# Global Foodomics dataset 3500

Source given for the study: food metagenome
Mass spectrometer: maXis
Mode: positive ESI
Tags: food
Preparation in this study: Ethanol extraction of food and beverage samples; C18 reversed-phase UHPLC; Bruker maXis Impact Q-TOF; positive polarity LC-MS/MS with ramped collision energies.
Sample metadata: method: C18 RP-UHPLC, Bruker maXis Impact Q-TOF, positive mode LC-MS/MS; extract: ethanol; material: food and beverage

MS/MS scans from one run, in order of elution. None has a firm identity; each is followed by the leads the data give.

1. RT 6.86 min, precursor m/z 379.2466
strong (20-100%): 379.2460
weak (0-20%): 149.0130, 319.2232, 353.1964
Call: Ion formula C20H36NaO5+; adduct and structure open. A better scan would help confirm this.

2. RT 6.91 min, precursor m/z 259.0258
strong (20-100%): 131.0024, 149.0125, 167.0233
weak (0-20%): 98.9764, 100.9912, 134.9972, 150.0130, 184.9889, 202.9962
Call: Likely metal adduct ion. (p = 0.82)

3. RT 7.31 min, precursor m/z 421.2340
strong (20-100%): 146.9813 [C2H5NaO4P+], 221.0565 [C6H15NaO5P+], 321.1440 [C12H27NaO6P+], 419.1841, 421.2328 [C18H39NaO7P+ precursor]
weak (0-20%): 131.0015, 149.0140, 203.0473, 222.0576, 322.1498
Call: C18H39NaO7P+; most likely C18H39O7P as [M+Na]+. No structure assigned. Class: Organic phosphoric acids and derivatives. A better scan would help confirm this. (p = 0.93).
Structure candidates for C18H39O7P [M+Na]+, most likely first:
- Tri(butoxyethyl)phosphate, CCCCOCCOP(=O)(OCCOCCCC)OCCOCCCC 0.16
- not listed 0.84

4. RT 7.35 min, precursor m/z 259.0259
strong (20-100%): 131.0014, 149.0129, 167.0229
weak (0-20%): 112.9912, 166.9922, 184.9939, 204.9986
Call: Likely metal adduct ion. (p = 0.82)

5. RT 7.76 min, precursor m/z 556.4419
strong (20-100%): 89.0605 [C4H9O2+], 133.0861 [C6H13O3+], 177.1120 [C8H17O4+], 371.2286 [C16H35O9+]
weak (0-20%): 134.0897, 178.1180, 327.2028 [C14H31O8+], 373.2335
Call: Likely Octaethylene glycol monododecyl ether, CCCCCCCCCCCCOCCOCCOCCOCCOCCOCCOCCOCCO or a close isomer (C28H58O9, [M+NH4]+). Class: Organooxygen compounds. (p = 0.74).
Structure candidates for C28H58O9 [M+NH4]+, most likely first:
- Octaethylene glycol monododecyl ether, CCCCCCCCCCCCOCCOCCOCCOCCOCCOCCOCCOCCO 0.74
- not listed 0.26

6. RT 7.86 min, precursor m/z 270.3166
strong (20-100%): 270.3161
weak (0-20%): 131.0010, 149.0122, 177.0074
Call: Tentative composition C18H40N+.

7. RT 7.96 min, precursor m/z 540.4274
strong (20-100%): 283.2645 [C18H35O2+], 340.3225 [C21H42NO2+], 341.3298, 540.4267 [C31H58NO6+ precursor]
weak (0-20%): 102.0935, 123.1187, 270.3138, 284.2655, 366.3365 [C23H44NO2+]
Call: C31H58NO6+; most likely C31H57NO6 as [M+H]+. No structure assigned. Class: Fatty Acyls. (p = 0.81).
Structure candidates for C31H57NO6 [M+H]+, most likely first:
- CCCCCCCCCCCCCCCC(=O)OCCN1C(C)(C)CC(OC(=O)CCC(=O)O)CC1(C)C (in silico) 0.23
- not listed 0.77

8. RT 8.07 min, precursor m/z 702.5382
strong (20-100%): 89.0605 [C4H9O2+], 133.0867 [C6H13O3+], 177.1113, 503.3065 [C22H47O12+], 504.3129, 702.5360 [C35H76NO12+ precursor]
weak (0-20%): 134.0912, 309.1978, 337.1053, 644.0140
Call: Tentative composition C35H76NO12+. A better scan would help confirm this. (p = 0.70).
Structure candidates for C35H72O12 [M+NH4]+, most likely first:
- CCCCCCCCCCCCCOCCOCCOCCOCCOCCOCCOCCOCCOCCOCCOCCO 0.10
- CC(C)CCCCCCCCCCOCCOCCOCCOCCOCCOCCOCCOCCOCCOCCOCCO 0.04
- not listed 0.86

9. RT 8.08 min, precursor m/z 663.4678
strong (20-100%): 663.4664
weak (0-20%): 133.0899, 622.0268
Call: Tentative composition C33H68NaO11+. This ion alone may not settle the call.

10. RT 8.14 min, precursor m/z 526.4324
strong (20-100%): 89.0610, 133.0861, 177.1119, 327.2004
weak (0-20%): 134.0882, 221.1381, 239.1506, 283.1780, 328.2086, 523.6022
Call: Tentative composition C27H60NO8+. This spectrum alone may not be enough to confirm it.

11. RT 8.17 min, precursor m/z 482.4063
strong (20-100%): 89.0615, 133.1015 [C10H13+], 149.0967 [C10H13O+], 283.1757 [C12H27O7+]
weak (0-20%): 91.0535 [C7H7+], 127.0755 [C7H11O2+], 147.0798 [C10H11O+], 153.0904 [C9H13O2+], 171.1027 [C9H15O3+], 177.1091
Call: Tentative composition C25H56NO7+. (p = 0.65).
Structure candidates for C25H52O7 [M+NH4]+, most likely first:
- CCCCCCCCCCCCCOCCOCCOCCOCCOCCOCCO 0.25
- CCCCCCCCCCCC(C)OCCOCCOCCOCCOCCOCCO (in silico) 0.05
- not listed 0.70

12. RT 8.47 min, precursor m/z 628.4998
strong (20-100%): 89.0593 [C4H9O2+], 133.0855 [C6H13O3+], 177.1111, 415.2550 [C18H39O10+]
weak (0-20%): 134.0896, 221.1399, 416.2607, 625.0320, 628.4984 [C32H70NO10+ precursor]
Call: C32H70NO10+; most likely C32H66O10 as [M+NH4]+. No structure assigned. Class: Organooxygen compounds. (p = 0.76).
Structure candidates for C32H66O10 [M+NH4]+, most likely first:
- CCCCCCCCCCCCCCOCCOCCOCCOCCOCCOCCOCCOCCOCCO 0.29
- CCCCCCCCCCCCC(C)OCCOCCOCCOCCOCCOCCOCCOCCOCCO (in silico) 0.04
- not listed 0.67

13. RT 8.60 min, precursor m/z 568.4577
strong (20-100%): 311.2953 [C20H39O2+], 368.3528 [C23H46NO2+], 369.3584, 568.4600 [C33H62NO6+ precursor]
weak (0-20%): 102.0919 [C5H12NO+], 123.1169 [C9H15+], 282.2778, 310.3108 [C20H40NO+], 312.2984, 394.3672 [C25H48NO2+]
Call: C33H62NO6+; most likely C33H61NO6 as [M+H]+. No structure assigned. (p = 0.85).
Structure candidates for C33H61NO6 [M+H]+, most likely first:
- CCCCCCCCCCCCCCCCCC(=O)OCCN1C(C)(C)CC(OC(=O)CCC(=O)O)CC1(C)C (in silico) 0.21
- not listed 0.79

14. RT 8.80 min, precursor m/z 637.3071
strong (20-100%): 337.0258, 393.0861 [C15H23O8P2+], 525.1829 [C25H35O8P2+], 581.2457 [C29H43O8P2+ (loss of C4H8)], 582.2504, 637.3058 [C33H51O8P2+ precursor]
weak (0-20%): 147.1177 [C11H15+], 394.0955, 526.1814, 583.2440
Call: Tentative composition C33H51O8P2+. (p = 0.58).
Structure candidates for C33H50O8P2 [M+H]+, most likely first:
- CC(C)(C)c1ccc(OP2(=O)OCC3(CO2)COP(=O)(Oc2ccc(C(C)(C)C)cc2C(C)(C)C)OC3)c(C(C)(C)C)c1 0.47
- not listed 0.53

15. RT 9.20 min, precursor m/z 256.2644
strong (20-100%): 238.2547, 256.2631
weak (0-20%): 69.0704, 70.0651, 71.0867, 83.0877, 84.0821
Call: C16H34NO+; most likely C16H33NO as [M+H]+. No structure assigned.

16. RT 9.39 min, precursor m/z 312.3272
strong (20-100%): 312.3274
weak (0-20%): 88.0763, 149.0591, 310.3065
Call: Ion formula C20H42NO+; adduct and structure open. A better scan would help confirm this.

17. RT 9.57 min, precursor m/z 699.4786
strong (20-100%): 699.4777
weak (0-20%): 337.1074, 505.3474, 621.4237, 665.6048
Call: Tentative composition C39H70O8P+. The selected precursor is its M+2 isotope peak.

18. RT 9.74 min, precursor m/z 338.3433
strong (20-100%): 83.0866 [C6H11+], 97.1026, 100.0764 [C5H10NO+], 109.1017 [C8H13+], 114.0926 [C6H12NO+], 121.1026, 135.1172 [C10H15+], 149.1339, 303.3062 [C22H39+ (loss of H2O + NH3)], 338.3433 [C22H44NO+ precursor]
Call: C22H44NO+; most likely C22H43NO as [M+H]+. No structure assigned. Class: Fatty Acyls. (p = 0.96)

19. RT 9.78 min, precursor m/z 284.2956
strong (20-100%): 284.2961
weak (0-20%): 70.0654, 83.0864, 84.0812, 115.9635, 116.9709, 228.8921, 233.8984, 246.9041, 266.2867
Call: Tentative composition C18H38NO+.

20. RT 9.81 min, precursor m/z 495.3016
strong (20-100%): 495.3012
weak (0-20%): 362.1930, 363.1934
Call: Ion formula C29H45NaO3P+; adduct and structure open. This ion alone may not settle the call.

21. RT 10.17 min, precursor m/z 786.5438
strong (20-100%): 786.5408 [C46H77NO7P+ precursor]
weak (0-20%): 184.0738 [C5H15NO4P+], 203.0517, 284.8185, 447.2928 [C26H42NO3P+•]
Call: C46H77NO7P+; most likely C46H76NO7P as [M+H]+. No structure assigned. Class: Glycerophospholipids. (p = 0.81).
Structure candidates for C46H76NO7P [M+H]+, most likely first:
- C[N+](C)(C)CCOP(=O)([O-])OCC(COC(=O)CCCCCC1CC2C1C1C3C4CCC4C3C21)OCCCCCCCCC1CCC2C(C1)C1C3CCC3C21 0.07
- C[N+](C)(C)CCOP(=O)([O-])OCC(COC(=O)CCCCCC1CCC2C(C1)C1C3CCC3C21)OCCCCCCCCC1CCC2C(C1)C1C3C=CC3C21 (in silico) 0.05
- not listed 0.88

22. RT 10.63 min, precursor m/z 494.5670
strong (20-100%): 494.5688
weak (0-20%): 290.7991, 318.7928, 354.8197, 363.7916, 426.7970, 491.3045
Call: Tentative composition C34H72N+. A better scan would help confirm this.

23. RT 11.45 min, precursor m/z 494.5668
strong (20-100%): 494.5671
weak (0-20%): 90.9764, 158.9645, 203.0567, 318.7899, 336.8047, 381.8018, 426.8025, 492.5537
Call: Likely inorganic or metal-containing ion. (p = 0.80)

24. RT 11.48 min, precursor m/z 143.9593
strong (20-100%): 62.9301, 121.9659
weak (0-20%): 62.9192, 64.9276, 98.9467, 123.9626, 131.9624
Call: Likely inorganic or metal-containing ion. (p = 0.80)

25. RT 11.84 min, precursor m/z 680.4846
strong (20-100%): 337.1102, 365.1337, 495.2638, 496.2726, 551.3320 [C34H48O4P+], 552.3392 [C34H49O4P+•], 607.3918 [C38H56O4P+ (loss of C4H11N)], 608.3975, 663.4549 [C42H64O4P+ (loss of NH3)], 664.4630 [C42H65O4P+•]
Call: [M+NH4]+ of C42H63O4P, probably Tris(2,4-di-tert-butylphenyl)phosphate, CC(C)(C)c1ccc(OP(=O)(Oc2ccc(C(C)(C)C)cc2C(C)(C)C)Oc2ccc(C(C)(C)C)cc2C(C)(C)C)c(C(C)(C)C)c1. Class: Organic phosphoric acids and derivatives. (p = 0.79).
Structure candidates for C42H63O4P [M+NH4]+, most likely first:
- Tris(2,4-di-tert-butylphenyl)phosphate, CC(C)(C)c1ccc(OP(=O)(Oc2ccc(C(C)(C)C)cc2C(C)(C)C)Oc2ccc(C(C)(C)C)cc2C(C)(C)C)c(C(C)(C)C)c1 0.79
- not listed 0.21

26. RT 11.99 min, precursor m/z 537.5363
strong (20-100%): 282.2805 [C18H36NO+], 283.2832
weak (0-20%): 203.0536, 281.2953 [C18H37N2+], 284.2863, 299.3070 [C18H39N2O+], 300.3112, 537.5380 [C34H69N2O2+ precursor]
Call: Tentatively N-[2-(hexadecanoylamino)ethyl]hexadecanamide, CCCCCCCCCCCCCCCC(=O)NCCNC(=O)CCCCCCCCCCCCCCC or a related isomer (C34H68N2O2, [M+H]+). Class: Fatty Acyls. (p = 0.68).
Structure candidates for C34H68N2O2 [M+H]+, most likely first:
- N-[2-(hexadecanoylamino)ethyl]hexadecanamide, CCCCCCCCCCCCCCCC(=O)NCCNC(=O)CCCCCCCCCCCCCCC 0.68
- not listed 0.32

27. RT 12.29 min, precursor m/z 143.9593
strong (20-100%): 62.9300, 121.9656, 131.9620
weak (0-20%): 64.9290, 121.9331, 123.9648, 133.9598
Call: Likely inorganic or metal-containing ion. (p = 0.80)

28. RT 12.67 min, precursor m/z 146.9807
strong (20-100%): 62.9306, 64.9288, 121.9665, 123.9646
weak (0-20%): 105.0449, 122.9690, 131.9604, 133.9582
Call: Likely inorganic or metal-containing ion. (p = 0.80)

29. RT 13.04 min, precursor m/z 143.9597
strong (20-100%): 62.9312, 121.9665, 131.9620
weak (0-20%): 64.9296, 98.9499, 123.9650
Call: Likely inorganic or metal-containing ion. (p = 0.80)

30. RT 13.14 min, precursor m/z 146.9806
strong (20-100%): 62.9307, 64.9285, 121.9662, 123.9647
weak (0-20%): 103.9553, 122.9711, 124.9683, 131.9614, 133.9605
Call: Likely inorganic or metal-containing ion. (p = 0.80)
